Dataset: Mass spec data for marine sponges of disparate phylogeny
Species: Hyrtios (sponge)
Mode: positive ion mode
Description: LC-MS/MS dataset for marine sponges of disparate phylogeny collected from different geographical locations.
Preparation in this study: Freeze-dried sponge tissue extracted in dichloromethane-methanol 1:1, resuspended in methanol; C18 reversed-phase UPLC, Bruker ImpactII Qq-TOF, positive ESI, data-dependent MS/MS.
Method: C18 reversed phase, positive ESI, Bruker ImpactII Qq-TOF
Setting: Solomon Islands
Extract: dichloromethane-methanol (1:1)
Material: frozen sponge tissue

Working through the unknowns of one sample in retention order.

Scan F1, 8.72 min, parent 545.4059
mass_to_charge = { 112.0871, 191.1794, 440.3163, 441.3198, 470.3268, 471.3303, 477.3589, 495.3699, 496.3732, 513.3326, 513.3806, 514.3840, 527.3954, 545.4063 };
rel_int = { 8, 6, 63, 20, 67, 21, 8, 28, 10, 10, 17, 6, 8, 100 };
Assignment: Mass differences fit H2O to 527.3954, CH4O to 513.3806. Candidate ion formulas, none certain: C31H53N4O4+, score 0.38. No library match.

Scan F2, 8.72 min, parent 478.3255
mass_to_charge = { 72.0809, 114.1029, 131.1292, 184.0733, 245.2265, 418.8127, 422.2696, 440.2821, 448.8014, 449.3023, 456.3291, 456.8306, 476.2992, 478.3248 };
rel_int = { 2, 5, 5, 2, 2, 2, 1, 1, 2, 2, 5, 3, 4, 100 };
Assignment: Low-mass fragments fit 131.1292 C5H15N4+, 72.0809 C4H10N+. No formula scored well. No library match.

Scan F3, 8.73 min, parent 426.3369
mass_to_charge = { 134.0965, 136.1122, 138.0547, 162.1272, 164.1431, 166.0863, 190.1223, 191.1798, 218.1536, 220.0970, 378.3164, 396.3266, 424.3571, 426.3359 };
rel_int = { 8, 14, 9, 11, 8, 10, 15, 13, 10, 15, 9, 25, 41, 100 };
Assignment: Mass differences fit CH2O to 396.3266. Low-mass fragments fit 164.1431 C11H18N+, 162.1272 C11H16N+, 138.0547 C7H8NO2+, 136.1122 C9H14N+, 134.0965 C9H12N+. No formula scored well. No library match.

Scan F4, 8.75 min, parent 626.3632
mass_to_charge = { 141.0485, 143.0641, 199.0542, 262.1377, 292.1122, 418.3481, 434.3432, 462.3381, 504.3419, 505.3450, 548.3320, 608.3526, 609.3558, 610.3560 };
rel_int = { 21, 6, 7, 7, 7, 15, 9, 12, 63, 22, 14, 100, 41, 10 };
ann = ["C6H9N2S+", "C6H11N2S+", "", "", "", "", "C27H48NOS+ loss of C8H4N2O4", "", "", "", "C33H46N3O2S+ loss of C2H6O3", "C35H50N3O4S+ loss of H2O", "", ""]
Assignment: Best ion formula, uncertain: C35H52N3O5S+. Confidence 0.51.

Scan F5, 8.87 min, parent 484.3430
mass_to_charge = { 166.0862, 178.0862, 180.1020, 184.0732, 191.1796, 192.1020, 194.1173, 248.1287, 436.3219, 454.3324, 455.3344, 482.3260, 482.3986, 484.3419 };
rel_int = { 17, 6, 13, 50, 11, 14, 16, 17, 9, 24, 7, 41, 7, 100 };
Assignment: Mass differences fit CH2O to 454.3324. Candidate ion formulas, none certain: C30H46NO4+, score 0.55; C27H50NO4S+, score 0.15. Assuming C30H46NO4+: fragments: 454.3324 C29H44NO3+, 436.3219 C29H42NO2+, 248.1287 C14H18NO3+, 194.1173 C11H16NO2+, 192.1020 C11H14NO2+, 180.1020 C10H14NO2+, 178.0862 C10H12NO2+, 166.0862 C9H12NO2+. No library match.

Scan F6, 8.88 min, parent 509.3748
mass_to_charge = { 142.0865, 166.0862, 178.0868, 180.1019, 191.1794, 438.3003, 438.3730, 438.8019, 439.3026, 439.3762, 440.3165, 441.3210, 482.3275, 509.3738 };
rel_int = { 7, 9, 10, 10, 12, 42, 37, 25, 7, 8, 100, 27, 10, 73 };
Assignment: Candidate ion formulas, none certain: C32H49N2O3+, score 0.57. The first would be C32H48N2O3 as [M+H]+. Assuming C32H49N2O3+: fragments: 440.3165 C28H42NO3+, 438.3730 C30H48NO+, 438.3003 C28H40NO3+, 180.1019 C10H14NO2+, 178.0868 C10H12NO2+, 166.0862 C9H12NO2+, 142.0865 C7H12NO2+. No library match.

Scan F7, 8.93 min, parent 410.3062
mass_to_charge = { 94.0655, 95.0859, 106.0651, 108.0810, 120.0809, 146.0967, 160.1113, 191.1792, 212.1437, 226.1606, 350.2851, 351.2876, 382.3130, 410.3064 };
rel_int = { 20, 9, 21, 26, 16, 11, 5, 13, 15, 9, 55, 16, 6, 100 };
ann = ["C6H8N+", "C7H11+", "C7H8N+", "C7H10N+", "C8H10N+", "C10H12N+", "C11H14N+", "", "C15H18N+ loss of C12H22O2", "", "C25H36N+ loss of C2H4O2", "", "", "precursor"]
Assignment: Likely formula C27H39NO2 ([M+H]+, ion C27H40NO2+). Confidence 0.82.
Candidates for C27H39NO2 [M+H]+, with the chance of each: CC(=O)OC1CC2C3(C)CCCC(C)(C)C3CCC2(C)C2C=Cc3c[nH]cc3C12C (in silico): 14%; none of these: 86%

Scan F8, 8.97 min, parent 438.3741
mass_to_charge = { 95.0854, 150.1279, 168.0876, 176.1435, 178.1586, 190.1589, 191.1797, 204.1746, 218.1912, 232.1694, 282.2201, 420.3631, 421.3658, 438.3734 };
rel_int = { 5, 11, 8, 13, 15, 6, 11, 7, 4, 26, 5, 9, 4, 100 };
ann = ["C7H11+", "C10H16N+", "", "C12H18N+", "C12H20N+", "C13H20N+", "", "C14H22N+", "", "C15H22NO+", "C20H28N+ loss of C10H20O", "C30H46N+ loss of H2O", "", "precursor"]
Assignment: Likely formula C30H47NO ([M+H]+, ion C30H48NO+). Class: Prenol lipids. Confidence 0.80.

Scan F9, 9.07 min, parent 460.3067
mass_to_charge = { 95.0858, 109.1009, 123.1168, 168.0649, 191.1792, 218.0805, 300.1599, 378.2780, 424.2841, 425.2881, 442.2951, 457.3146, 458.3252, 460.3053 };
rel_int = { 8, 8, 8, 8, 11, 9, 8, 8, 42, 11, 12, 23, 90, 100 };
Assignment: Best ion formula, uncertain: C27H42NO5+.

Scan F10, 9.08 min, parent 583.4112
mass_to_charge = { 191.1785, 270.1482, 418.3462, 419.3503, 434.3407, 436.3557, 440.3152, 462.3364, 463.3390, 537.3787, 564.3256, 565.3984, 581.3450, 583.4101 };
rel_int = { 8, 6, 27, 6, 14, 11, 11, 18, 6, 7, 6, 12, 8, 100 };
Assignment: Mass differences fit H2O to 565.3984. Candidate ion formulas, none certain: C35H55N2O5+, score 0.65. The first would be C35H54N2O5 as [M+H]+. Assuming C35H55N2O5+: assigned ions: 565.3984 C35H53N2O4+, 462.3364 C31H44NO2+, 440.3152 C28H42NO3+, 436.3557 C30H46NO+, 434.3407 C30H44NO+, 418.3462 C30H44N+, 270.1482 C17H20NO2+. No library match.

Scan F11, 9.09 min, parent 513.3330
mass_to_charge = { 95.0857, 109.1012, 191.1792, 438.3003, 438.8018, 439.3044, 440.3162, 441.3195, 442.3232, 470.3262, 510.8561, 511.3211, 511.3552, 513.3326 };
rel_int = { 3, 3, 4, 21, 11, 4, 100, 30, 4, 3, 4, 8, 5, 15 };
ann = ["", "", "", "C28H40NO3+ loss of C2H5NO2", "", "", "C28H42NO3+ loss of C2H3NO2", "", "", "", "", "", "", "precursor"]
Assignment: Best ion formula, uncertain: C30H45N2O5+. Another ion of the same compound would help confirm this. Confidence 0.77.

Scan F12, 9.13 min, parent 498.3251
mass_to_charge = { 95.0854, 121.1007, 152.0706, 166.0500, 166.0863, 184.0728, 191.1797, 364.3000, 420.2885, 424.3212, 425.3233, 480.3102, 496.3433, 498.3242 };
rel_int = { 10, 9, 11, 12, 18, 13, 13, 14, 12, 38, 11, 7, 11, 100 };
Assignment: Candidate ion formulas, none certain: C27H48NO5S+, score 0.69. The first would be C27H47NO5S as [M+H]+. Assuming C27H48NO5S+: fragment formulas: 424.3212 C25H46NO2S+, 364.3000 C26H38N+, 166.0863 C9H12NO2+, 166.0500 C8H8NO3+, 152.0706 C8H10NO2+, 121.1007 C9H13+, 95.0854 C7H11+. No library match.

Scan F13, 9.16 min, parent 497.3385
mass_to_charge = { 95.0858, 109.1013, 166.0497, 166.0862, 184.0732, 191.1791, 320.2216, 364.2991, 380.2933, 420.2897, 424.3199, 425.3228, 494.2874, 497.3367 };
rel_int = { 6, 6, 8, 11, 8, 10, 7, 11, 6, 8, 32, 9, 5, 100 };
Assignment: Low-mass fragments fit 109.1013 C8H13+, 95.0858 C7H11+. Candidate ion formulas, none certain: C30H45N2O4+, score 0.21. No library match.

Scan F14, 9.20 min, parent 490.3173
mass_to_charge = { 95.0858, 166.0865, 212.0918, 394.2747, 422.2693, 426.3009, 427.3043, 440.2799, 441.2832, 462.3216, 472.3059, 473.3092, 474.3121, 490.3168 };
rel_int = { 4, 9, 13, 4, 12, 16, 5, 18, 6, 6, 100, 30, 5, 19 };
ann = ["", "C9H12NO2+", "C10H14NO4+", "", "C27H36NO3+ loss of CH8O3", "C27H40NO3+ loss of CH2O2 + H2O", "", "C27H38NO4+ loss of CH6O2", "", "C27H44NO5+ loss of CO", "C28H42NO5+ loss of H2O", "", "", "precursor"]
Assignment: Likely formula C28H43NO6 ([M+H]+, ion C28H44NO6+). Confidence 0.78.

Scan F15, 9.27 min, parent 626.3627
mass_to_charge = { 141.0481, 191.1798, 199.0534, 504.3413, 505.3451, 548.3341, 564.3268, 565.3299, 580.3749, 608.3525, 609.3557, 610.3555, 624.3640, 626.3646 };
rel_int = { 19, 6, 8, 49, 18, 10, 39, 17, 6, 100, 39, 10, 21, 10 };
ann = ["C6H9N2S+", "", "", "", "", "C34H46NO5+ loss of CH6N2S", "C33H46N3O3S+ loss of C2H6O2", "", "C34H50N3O5+ loss of CH2S", "C35H50N3O4S+ loss of H2O", "", "", "", "precursor"]
Assignment: Best ion formula, uncertain: C35H52N3O5S+. Confidence 0.51.

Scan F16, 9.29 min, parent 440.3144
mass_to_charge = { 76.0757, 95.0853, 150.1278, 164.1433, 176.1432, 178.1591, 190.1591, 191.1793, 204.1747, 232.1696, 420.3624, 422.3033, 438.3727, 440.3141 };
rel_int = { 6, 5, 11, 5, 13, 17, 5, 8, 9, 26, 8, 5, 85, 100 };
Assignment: Low-mass fragments fit 164.1433 C11H18N+, 150.1278 C10H16N+, 95.0853 C7H11+, 76.0757 C3H10NO+. No formula scored well. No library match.

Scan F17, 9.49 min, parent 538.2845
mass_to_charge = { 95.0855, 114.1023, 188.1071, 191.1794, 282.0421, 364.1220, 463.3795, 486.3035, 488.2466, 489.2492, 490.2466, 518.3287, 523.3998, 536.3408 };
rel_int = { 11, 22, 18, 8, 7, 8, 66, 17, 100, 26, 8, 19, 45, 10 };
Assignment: Low-mass fragments fit 114.1023 C5H12N3+, 95.0855 C7H11+. No formula scored well. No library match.

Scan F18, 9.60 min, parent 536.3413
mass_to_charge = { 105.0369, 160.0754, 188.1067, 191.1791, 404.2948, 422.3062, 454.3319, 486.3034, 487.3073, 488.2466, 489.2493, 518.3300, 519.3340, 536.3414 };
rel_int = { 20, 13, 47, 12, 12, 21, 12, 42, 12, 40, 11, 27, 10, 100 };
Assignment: Mass differences fit H2O to 518.3300. No formula scored well. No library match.

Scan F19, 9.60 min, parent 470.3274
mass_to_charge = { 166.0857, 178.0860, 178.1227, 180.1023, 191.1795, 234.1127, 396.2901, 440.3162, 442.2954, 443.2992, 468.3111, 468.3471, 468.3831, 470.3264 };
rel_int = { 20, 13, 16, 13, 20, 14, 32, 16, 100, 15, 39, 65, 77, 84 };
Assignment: Mass differences fit C2H4 to 442.2954, CH2O to 440.3162. No formula scored well. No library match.

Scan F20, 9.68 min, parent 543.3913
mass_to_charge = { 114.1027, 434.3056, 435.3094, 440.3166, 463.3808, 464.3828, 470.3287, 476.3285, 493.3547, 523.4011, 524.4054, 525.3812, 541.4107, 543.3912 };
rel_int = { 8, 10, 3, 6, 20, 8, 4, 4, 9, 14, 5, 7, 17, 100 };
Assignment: Mass differences fit H2O to 525.3812. No formula scored well. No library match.

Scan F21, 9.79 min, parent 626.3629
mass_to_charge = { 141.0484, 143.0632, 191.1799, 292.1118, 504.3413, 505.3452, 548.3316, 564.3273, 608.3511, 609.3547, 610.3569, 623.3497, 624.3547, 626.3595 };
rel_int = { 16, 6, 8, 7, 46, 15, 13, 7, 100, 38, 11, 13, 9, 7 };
ann = ["C6H9N2S+", "C6H11N2S+", "", "", "", "", "C33H46N3O2S+ loss of C2H6O3", "C33H46N3O3S+ loss of C2H6O2", "C35H50N3O4S+ loss of H2O", "", "", "", "", ""]
Assignment: Best ion formula, uncertain: C35H52N3O5S+. Confidence 0.51.

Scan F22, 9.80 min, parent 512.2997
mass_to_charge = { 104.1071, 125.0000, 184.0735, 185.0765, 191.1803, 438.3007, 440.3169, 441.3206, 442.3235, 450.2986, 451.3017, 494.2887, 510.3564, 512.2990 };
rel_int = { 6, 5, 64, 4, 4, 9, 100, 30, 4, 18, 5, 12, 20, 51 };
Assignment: Mass differences fit H2O to 494.2887. Low-mass fragments fit 104.1071 C5H14NO+. No formula scored well. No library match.

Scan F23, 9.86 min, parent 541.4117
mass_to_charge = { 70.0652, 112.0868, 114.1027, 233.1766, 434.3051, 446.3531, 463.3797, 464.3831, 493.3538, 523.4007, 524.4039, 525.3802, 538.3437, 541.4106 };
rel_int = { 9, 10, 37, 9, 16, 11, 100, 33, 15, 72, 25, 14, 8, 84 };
ann = ["C4H8N+", "C5H10N3+", "C5H12N3+", "", "C29H40NO2+ loss of C3H13N3O", "C30H44N3+ loss of C2H9NO3", "C30H47N4+ loss of C2H6O3", "", "C30H45N4O2+ loss of C2H8O", "C32H51N4O2+ loss of H2O", "", "C31H49N4O3+ loss of CH4", "", "precursor"]
Assignment: Likely formula C32H52N4O3 ([M+H]+, ion C32H53N4O3+). Confidence 0.83.

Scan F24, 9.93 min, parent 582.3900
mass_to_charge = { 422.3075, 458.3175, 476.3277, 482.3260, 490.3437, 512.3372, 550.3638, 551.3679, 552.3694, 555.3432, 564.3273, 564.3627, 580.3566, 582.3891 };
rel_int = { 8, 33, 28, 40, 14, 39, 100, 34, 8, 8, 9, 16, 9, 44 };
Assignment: Mass differences fit CH4O to 550.3638. Candidate ion formulas, none certain: C34H52N3O5+, score 0.59. Assuming C34H52N3O5+: main product ions: 550.3638 C33H48N3O4+, 512.3372 C31H46NO5+, 490.3437 C31H44N3O2+, 482.3260 C30H44NO4+, 476.3277 C30H42N3O2+. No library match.

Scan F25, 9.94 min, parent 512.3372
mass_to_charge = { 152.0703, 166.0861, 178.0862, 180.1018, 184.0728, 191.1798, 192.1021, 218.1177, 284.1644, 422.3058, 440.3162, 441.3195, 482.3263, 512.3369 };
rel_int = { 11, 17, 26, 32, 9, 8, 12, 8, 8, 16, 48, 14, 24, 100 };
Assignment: Mass differences fit CH2O to 482.3263. Candidate ion formulas, none certain: C31H46NO5+, score 0.80. Assuming C31H46NO5+: fragments: 482.3263 C30H44NO4+, 440.3162 C28H42NO3+, 422.3058 C28H40NO2+, 284.1644 C18H22NO2+, 218.1177 C13H16NO2+, 192.1021 C11H14NO2+, 180.1018 C10H14NO2+, 178.0862 C10H12NO2+, 166.0861 C9H12NO2+, 152.0703 C8H10NO2+. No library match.

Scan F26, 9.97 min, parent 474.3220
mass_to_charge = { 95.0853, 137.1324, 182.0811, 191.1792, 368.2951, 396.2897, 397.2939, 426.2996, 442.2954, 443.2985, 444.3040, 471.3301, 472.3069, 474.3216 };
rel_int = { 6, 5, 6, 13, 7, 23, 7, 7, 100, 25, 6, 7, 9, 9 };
ann = ["C7H11+", "C10H17+", "C9H12NO3+", "", "C25H38NO+ loss of C3H6O4", "C26H38NO2+ loss of C2H6O3", "", "C27H40NO3+ loss of CH4O2", "C27H40NO4+ loss of CH4O", "", "", "", "", "precursor"]
Assignment: Likely formula C28H43NO5 ([M+H]+, ion C28H44NO5+). Confidence 0.77.

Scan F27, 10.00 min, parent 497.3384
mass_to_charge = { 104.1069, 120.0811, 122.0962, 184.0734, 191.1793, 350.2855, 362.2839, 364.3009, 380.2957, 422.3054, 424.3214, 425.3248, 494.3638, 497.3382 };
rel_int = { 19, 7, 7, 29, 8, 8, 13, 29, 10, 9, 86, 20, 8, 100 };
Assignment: Mass differences fit C2H5NO2 to 422.3054. Low-mass fragments fit 122.0962 C8H12N+, 120.0811 C8H10N+, 104.1069 C5H14NO+. Possible markers: 104.1069 (choline). No formula scored well. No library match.

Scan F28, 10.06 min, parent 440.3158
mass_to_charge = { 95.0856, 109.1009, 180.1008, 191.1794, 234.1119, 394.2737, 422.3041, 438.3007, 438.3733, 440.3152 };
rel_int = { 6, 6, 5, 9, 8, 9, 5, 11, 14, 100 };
ann = ["C7H11+", "C8H13+", "C10H14NO2+", "", "C13H16NO3+", "C26H36NO2+ loss of C2H6O", "C28H40NO2+ loss of H2O", "", "", "precursor"]
Assignment: Likely formula C28H41NO3 ([M+H]+, ion C28H42NO3+). Confidence 0.77.
Candidates for C28H41NO3 [M+H]+, with the chance of each: CCC(C)CN1Cc2c(cc(O)c3c2OC2(C3)C(C)CCC3C(C)(C)CCCC32C)C1=O (in silico): 6%; CC(C)CCN1Cc2c(cc(O)c3c2OC2(C3)C(C)CCC3C(C)(C)CCCC32C)C1=O (in silico): 5%; none of these: 89%

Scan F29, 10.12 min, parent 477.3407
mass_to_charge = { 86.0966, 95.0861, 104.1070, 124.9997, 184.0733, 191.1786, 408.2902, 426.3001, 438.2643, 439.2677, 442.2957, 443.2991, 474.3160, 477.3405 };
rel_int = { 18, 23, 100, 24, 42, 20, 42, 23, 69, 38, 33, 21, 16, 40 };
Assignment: Low-mass fragments fit 104.1070 C5H14NO+, 95.0861 C7H11+, 86.0966 C5H12N+. Possible markers: 104.1070 (choline). No formula scored well. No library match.
